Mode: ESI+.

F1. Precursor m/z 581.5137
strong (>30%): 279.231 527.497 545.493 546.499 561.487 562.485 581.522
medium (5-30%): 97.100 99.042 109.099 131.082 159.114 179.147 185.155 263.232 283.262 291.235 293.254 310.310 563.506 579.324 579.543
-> Tentative composition C36H69O5+. Much of the strong signal is not assigned to this ion. Elutes at 13.0 min.

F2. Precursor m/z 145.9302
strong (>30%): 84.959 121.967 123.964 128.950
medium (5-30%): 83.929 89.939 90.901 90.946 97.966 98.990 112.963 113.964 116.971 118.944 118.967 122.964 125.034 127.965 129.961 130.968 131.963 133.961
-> Likely inorganic or metal-containing ion. A better scan would help confirm this. Elutes at 15.0 min.

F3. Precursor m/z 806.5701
strong (>30%): 184.073 [C5H15NO4P+]
medium (5-30%): 86.096 [C5H12N+] 124.998 146.982 185.076 620.476 802.539 803.542 804.543 806.569 [precursor]
weak (<5%): 603.534 619.471 625.517 626.528 744.466
-> Likely formula C46H80NO8P ([M+H]+, ion C46H81NO8P+). Class: Glycerophospholipids. Elutes at 14.6 min.

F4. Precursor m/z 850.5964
strong (>30%): 184.073 [C5H15NO4P+]
medium (5-30%): 124.999 [C2H6O4P+] 185.075 808.003 832.586 833.589 [C48H84NO8P+•] 834.595 850.599 [precursor]
weak (<5%): 665.504 835.603 848.659
-> Probably PC 40:6;O, C48H84NO9P, as [M+H]+. Elutes at 12.9 min.

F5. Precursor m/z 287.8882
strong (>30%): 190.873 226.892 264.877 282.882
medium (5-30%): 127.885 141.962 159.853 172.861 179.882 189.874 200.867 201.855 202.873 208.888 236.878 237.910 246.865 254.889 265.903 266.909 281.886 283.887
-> Likely inorganic or metal-containing ion. Elutes at 14.9 min.

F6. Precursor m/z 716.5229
strong (>30%): 184.074 [C12H10NO+]
medium (5-30%): 89.060 123.114 125.000 [C2H6O4P+] 125.057 137.056 156.981 157.050 211.135 [C15H17N+•] 238.191 282.281 283.120 323.142 429.253 568.392 575.498 576.515 613.218 713.331 713.594 714.398 714.609
-> Tentative composition C39H75NO8P+. Class: Glycerophospholipids. Elutes at 14.2 min.

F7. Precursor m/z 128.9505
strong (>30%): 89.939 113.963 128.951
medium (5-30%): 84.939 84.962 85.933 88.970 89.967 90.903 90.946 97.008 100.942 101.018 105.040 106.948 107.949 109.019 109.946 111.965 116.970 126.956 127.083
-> Tentative composition C2H3Cl2O2+. A better scan would help confirm this. Much of the strong signal is not assigned to this ion. Elutes at 15.0 min.

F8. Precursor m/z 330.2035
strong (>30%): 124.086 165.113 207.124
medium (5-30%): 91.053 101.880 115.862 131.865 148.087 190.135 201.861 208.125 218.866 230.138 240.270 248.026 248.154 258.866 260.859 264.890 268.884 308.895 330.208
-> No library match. No formula scored well. Small ions: 165.113 C8H13N4+, 124.086 C6H10N3+. Elutes at 14.7 min.

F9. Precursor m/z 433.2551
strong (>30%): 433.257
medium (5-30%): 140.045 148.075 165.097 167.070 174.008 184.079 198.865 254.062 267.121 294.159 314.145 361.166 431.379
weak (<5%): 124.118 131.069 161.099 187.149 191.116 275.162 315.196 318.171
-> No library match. No formula scored well. Small ions: 167.070 C9H11O3+, 140.045 C5H6N3O2+, 131.069 C6H11O3+. Elutes at 14.4 min.

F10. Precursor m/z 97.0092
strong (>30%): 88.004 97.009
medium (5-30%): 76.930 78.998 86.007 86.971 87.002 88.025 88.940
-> Composition C2H3F2O2+; not identified further. A better scan would help confirm this. Much of the strong signal is not assigned to this ion. Elutes at 14.7 min.

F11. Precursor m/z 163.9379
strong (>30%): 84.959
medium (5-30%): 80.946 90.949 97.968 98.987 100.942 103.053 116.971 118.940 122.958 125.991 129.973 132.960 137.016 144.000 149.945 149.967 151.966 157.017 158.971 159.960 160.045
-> Likely inorganic or metal-containing ion. Elutes at 15.0 min.

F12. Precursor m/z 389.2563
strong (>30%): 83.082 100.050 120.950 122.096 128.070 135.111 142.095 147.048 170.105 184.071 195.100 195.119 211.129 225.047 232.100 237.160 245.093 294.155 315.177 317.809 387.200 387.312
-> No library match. No formula scored well. Small ions: 128.070 C6H10NO2+, 122.096 C8H12N+, 100.050 C3H6N3O+. Elutes at 13.3 min.

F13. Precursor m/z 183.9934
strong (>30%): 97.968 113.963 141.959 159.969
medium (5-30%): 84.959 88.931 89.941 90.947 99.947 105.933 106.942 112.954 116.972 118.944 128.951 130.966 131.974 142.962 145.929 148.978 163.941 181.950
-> Likely inorganic or metal-containing ion. Elutes at 15.0 min.

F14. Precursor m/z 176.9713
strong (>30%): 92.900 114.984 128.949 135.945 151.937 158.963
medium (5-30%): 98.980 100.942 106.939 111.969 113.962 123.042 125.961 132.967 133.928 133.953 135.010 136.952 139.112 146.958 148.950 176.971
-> Likely inorganic or metal-containing ion. Elutes at 15.0 min.

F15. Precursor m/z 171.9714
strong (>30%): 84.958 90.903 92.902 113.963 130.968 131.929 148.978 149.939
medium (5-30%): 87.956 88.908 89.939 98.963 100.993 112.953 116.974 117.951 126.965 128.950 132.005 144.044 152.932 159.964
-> Likely inorganic or metal-containing ion. Elutes at 15.0 min.

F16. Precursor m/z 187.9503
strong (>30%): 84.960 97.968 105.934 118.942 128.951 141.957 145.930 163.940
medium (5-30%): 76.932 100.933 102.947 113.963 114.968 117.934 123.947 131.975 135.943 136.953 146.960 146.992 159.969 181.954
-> Likely inorganic or metal-containing ion. Elutes at 15.0 min.

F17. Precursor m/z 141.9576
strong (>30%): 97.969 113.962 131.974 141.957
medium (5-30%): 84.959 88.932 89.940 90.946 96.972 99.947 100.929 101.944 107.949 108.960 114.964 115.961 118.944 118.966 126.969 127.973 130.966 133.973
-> Likely inorganic or metal-containing ion. Elutes at 14.8 min.

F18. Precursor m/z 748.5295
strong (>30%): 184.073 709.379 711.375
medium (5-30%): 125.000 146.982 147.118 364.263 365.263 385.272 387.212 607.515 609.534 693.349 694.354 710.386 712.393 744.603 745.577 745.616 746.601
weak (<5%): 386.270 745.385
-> Tentative composition C43H75NO7P+. A better scan would help confirm this. Much of the strong signal is not assigned to this ion. Elutes at 13.9 min.

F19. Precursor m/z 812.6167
strong (>30%): 184.073 [C5H15NO4P+]
medium (5-30%): 125.000 [C2H6O4P+] 146.981 185.076 808.576 809.577 810.593
weak (<5%): 86.096 126.002 186.080 604.537 812.617 [precursor]
-> Likely formula C46H86NO8P ([M+H]+, ion C46H87NO8P+). Class: Glycerophospholipids. A better scan would help confirm this. Elutes at 14.0 min.

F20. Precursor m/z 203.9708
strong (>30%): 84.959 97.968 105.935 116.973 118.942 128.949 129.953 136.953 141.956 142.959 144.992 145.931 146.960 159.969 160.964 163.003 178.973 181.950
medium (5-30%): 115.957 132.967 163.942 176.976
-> Likely inorganic or metal-containing ion. Elutes at 15.0 min.

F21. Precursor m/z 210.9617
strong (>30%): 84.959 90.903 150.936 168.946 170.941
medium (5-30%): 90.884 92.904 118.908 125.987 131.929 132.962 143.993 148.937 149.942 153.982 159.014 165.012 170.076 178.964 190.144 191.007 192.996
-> Likely inorganic or metal-containing ion. Elutes at 15.0 min.

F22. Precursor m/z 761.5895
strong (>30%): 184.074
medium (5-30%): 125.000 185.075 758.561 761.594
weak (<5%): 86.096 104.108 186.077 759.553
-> Probably PC 34:1, C42H82NO8P, as [M+H]+. The selected precursor is its M+1 isotope peak. Elutes at 14.2 min.

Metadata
Species: Homo sapiens
Instrument: maXis 4G
Study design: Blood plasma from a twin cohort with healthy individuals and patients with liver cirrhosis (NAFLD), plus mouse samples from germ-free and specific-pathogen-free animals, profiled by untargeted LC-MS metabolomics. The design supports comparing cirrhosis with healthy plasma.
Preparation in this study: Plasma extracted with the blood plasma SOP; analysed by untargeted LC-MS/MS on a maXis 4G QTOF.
Clinical group: healthy
Material: blood plasma
Data set: Nobel twin study blood plasma
Keywords: blood, serum, twins, NAFLD, Cirrhosis
MassIVE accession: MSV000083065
